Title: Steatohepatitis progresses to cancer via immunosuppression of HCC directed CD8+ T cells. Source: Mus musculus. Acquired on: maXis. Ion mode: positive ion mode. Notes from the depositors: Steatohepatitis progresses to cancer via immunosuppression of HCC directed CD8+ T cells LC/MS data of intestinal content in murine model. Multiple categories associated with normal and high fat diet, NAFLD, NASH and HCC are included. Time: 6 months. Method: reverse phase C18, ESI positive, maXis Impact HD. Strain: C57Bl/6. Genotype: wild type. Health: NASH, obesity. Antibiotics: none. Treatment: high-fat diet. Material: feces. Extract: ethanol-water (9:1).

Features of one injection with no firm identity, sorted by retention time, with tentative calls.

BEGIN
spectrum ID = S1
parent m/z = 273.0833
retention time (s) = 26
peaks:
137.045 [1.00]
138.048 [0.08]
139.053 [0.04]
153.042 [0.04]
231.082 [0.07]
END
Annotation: Possibly a dimer of the ion at 137.045. Tentative formulas, best first: C12H12F3N2O2+, score 0.14. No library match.

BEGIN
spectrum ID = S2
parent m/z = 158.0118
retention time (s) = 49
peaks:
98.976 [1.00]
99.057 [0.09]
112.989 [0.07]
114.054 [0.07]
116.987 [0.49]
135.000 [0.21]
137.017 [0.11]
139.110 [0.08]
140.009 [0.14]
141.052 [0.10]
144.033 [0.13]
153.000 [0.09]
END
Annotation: Reads as calcium adduct ion (CaC4H8NO3+). Estimated probability 0.83.

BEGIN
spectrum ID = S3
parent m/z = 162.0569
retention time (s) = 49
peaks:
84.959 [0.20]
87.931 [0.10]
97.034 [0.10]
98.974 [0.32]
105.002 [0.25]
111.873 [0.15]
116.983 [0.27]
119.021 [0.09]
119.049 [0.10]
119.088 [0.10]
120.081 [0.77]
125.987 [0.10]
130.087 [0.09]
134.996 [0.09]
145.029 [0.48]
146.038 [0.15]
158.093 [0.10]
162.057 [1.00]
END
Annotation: No formula scored well. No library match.

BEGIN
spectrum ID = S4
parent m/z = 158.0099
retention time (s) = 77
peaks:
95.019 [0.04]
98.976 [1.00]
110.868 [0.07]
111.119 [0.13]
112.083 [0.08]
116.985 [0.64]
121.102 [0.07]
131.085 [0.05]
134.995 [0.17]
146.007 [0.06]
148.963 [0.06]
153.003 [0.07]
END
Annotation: Likely inorganic or metal-containing ion. Estimated probability 0.80.

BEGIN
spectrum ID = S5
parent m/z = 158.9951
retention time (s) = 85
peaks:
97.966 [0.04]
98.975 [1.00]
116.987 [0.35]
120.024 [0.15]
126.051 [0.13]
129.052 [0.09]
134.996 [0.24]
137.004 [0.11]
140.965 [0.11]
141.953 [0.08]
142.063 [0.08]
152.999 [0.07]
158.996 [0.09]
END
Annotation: Likely inorganic or metal-containing ion. Estimated probability 0.80.

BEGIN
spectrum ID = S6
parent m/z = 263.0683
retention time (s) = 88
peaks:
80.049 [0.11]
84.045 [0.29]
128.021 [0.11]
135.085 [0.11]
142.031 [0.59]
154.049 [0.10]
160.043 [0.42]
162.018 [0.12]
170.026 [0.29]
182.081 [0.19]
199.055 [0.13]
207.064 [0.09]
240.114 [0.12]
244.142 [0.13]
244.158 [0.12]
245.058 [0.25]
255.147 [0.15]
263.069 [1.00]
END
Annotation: Ion formula probably C9H15N2O5S+. Estimated probability 0.57.
Fragment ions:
80.049 = C5H6N+
84.045 = C4H6NO+
135.085 = C6H15OS+
142.031 = C6H8NOS+
154.049 = C7H8NO3+
160.043 = C6H10NO2S+
170.026 = C7H8NO2S+ (C2H7NO3 lost)
182.081 = C9H12NO3+ (H3NO2S lost)
245.058 = C9H13N2O4S+ (H2O lost)
263.069 = precursor
Structure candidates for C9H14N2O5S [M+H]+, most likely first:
Penicilloic acid, CC1(C)SC(C(NC=O)C(=O)O)NC1C(=O)O 17%
other 83%

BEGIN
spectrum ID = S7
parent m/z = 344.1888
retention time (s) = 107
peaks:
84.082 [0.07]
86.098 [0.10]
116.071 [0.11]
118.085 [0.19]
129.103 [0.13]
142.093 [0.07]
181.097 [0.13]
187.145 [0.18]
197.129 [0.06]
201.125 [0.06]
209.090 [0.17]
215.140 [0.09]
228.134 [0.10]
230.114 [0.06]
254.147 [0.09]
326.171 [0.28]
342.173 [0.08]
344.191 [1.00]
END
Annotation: Fragments with one fitting formula: 129.103 C6H13N2O+, 118.085 C5H12NO2+, 116.071 C5H10NO2+. No formula scored well. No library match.

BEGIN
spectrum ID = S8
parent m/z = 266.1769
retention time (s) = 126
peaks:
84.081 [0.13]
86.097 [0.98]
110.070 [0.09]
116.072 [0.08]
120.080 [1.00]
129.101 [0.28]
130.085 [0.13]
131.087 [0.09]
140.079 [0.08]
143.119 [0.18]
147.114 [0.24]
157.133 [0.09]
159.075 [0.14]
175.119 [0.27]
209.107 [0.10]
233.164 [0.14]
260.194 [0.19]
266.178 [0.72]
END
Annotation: Fragments with one fitting formula: 143.119 C7H15N2O+, 120.080 C8H10N+, 86.097 C5H12N+, 84.081 C5H10N+. Possible markers: 120.080 (phenylalanine immonium), 86.097 (leucine or isoleucine immonium). No formula scored well. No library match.

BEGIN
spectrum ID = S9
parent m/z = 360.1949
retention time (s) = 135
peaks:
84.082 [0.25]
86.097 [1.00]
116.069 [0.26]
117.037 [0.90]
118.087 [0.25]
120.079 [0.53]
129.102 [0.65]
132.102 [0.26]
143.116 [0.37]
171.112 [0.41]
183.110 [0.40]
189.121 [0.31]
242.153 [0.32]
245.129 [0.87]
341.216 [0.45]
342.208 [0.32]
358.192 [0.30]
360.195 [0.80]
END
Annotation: Fragments with one fitting formula: 118.087 C5H12NO2+, 116.069 C5H10NO2+, 86.097 C5H12N+, 84.082 C5H10N+. Possible markers: 86.097 (leucine or isoleucine immonium), 84.082 (lysine or pipecolate immonium). No formula scored well. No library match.

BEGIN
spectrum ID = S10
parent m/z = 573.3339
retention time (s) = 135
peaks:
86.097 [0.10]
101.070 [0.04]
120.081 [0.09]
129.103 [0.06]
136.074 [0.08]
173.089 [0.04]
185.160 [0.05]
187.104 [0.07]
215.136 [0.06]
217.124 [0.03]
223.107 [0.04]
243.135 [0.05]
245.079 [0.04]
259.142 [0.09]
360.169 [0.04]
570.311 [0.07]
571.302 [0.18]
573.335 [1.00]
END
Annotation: Fragments with one fitting formula: 129.103 C6H13N2O+, 120.081 C8H10N+, 101.070 C4H9N2O+, 86.097 C5H12N+. Possible markers: 120.081 (phenylalanine immonium), 86.097 (leucine or isoleucine immonium). No formula scored well. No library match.

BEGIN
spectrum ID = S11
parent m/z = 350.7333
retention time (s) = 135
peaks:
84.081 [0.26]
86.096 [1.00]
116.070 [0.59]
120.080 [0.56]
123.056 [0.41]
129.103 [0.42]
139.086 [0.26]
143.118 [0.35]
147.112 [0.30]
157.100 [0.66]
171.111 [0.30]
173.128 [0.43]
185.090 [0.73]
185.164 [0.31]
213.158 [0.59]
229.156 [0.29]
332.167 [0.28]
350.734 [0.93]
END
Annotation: Fragments with one fitting formula: 129.103 C6H13N2O+, 116.070 C5H10NO2+, 86.096 C5H12N+, 84.081 C5H10N+. Possible markers: 86.096 (leucine or isoleucine immonium), 84.081 (lysine or pipecolate immonium). No formula scored well. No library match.

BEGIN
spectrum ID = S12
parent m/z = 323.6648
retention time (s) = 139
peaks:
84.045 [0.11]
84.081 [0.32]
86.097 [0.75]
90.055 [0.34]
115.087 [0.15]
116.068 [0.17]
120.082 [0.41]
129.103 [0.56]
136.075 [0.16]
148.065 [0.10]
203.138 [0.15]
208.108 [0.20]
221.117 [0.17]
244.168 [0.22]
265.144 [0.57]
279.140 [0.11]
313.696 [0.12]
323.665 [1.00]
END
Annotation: Fragments with one fitting formula: 115.087 C5H11N2O+, 90.055 C3H8NO2+, 86.097 C5H12N+, 84.081 C5H10N+, 84.045 C4H6NO+. Possible markers: 86.097 (leucine or isoleucine immonium), 84.081 (lysine or pipecolate immonium). No formula scored well. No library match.

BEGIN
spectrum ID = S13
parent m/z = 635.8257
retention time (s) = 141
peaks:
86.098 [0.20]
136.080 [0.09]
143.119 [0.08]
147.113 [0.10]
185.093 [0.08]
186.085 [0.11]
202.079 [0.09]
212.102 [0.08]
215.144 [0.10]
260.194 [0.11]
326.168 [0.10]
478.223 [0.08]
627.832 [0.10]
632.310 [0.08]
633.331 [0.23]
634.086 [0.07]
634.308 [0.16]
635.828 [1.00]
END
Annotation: Fragments with one fitting formula: 143.119 C7H15N2O+. No formula scored well. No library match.

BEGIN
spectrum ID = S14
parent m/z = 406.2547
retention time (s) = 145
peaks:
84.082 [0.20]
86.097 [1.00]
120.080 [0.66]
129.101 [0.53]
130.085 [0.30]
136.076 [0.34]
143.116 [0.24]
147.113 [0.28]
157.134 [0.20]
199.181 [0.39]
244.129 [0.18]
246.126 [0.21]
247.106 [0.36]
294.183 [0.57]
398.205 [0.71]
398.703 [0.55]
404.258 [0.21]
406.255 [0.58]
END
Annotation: Fragments with one fitting formula: 136.076 C8H10NO+, 86.097 C5H12N+. Possible markers: 136.076 (tyrosine immonium), 86.097 (leucine or isoleucine immonium). No formula scored well. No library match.

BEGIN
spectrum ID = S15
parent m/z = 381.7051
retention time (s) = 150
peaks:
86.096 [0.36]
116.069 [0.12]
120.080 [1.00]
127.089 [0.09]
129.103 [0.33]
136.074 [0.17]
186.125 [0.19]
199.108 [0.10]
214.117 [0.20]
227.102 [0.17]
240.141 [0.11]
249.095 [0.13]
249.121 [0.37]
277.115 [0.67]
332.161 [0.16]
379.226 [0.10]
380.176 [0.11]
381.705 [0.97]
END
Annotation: Fragments with one fitting formula: 129.103 C6H13N2O+, 120.080 C8H10N+, 116.069 C5H10NO2+, 86.096 C5H12N+. Possible markers: 120.080 (phenylalanine immonium), 86.096 (leucine or isoleucine immonium). No formula scored well. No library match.

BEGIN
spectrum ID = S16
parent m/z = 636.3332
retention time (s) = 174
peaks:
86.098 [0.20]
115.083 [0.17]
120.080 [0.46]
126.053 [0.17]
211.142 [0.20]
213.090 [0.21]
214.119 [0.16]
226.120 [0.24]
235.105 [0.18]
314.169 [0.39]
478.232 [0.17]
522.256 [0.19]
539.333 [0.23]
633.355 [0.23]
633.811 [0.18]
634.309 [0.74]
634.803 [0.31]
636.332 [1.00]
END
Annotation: Fragments with one fitting formula: 120.080 C8H10N+, 86.098 C5H12N+. Possible markers: 120.080 (phenylalanine immonium), 86.098 (leucine or isoleucine immonium). No formula scored well. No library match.

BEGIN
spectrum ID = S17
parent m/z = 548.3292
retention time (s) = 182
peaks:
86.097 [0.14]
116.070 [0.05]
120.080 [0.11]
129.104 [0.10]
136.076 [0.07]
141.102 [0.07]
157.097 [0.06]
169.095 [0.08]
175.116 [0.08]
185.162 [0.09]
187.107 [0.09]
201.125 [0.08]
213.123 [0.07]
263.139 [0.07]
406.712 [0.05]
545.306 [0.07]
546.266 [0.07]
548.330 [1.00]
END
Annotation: Fragments with one fitting formula: 116.070 C5H10NO2+, 86.097 C5H12N+. Possible markers: 86.097 (leucine or isoleucine immonium). No formula scored well. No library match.

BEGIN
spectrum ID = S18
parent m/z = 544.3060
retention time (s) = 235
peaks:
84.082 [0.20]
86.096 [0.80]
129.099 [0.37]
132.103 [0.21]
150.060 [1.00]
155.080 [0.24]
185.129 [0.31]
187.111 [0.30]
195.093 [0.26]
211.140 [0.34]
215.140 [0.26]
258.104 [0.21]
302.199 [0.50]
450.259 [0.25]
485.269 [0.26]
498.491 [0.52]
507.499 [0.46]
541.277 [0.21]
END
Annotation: Fragments with one fitting formula: 86.096 C5H12N+. Possible markers: 86.096 (leucine or isoleucine immonium). No formula scored well. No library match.

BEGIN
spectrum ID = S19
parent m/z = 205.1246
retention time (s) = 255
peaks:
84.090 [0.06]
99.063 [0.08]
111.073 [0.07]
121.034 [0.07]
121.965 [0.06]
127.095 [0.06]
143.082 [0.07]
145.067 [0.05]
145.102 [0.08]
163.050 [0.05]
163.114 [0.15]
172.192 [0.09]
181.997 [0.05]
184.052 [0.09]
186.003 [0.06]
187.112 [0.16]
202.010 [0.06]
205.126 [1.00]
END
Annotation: Precursor loses C2H2O to 163.114. No formula scored well. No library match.

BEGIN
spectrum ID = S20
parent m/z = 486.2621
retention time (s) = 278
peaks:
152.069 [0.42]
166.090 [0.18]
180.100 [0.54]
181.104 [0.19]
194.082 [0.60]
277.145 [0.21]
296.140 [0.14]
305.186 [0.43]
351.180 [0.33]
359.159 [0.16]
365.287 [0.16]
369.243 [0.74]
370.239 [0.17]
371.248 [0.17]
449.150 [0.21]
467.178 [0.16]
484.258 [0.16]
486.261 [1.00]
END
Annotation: No formula scored well. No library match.

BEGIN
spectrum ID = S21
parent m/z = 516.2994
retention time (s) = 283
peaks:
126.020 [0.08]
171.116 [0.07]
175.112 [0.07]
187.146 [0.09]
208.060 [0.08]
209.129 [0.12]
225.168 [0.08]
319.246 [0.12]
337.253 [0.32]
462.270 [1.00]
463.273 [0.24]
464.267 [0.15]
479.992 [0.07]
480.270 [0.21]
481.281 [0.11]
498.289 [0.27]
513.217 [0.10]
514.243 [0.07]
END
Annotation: Composition C26H46NO7S+; not identified further.

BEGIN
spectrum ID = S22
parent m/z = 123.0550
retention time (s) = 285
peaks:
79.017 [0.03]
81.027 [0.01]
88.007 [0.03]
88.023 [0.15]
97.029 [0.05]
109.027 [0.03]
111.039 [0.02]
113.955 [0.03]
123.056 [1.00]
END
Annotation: Ion formula probably C6H7N2O+. A better scan would help confirm this.

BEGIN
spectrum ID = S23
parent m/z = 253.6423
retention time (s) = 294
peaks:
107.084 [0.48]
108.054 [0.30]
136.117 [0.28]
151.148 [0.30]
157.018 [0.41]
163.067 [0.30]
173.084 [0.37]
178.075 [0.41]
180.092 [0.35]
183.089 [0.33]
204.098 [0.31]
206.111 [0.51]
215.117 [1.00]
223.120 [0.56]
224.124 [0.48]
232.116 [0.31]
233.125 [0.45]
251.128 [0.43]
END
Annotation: No formula scored well. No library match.

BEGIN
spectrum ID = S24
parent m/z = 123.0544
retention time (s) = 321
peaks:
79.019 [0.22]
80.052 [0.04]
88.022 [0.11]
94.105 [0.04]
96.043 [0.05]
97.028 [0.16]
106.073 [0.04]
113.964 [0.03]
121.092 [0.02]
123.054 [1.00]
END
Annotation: C6H7N2O+; most likely C6H6N2O as [M+H]+. No structure assigned.

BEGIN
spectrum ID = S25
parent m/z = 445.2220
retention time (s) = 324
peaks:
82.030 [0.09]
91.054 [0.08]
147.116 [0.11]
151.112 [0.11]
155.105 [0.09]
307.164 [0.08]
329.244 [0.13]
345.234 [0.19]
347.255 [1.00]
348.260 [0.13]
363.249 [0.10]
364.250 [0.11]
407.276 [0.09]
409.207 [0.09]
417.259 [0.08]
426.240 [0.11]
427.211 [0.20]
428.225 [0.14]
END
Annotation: Precursor loses H2O to 427.211. Fragments with one fitting formula: 151.112 C10H15O+, 82.030 C4H4NO+. No formula scored well. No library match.
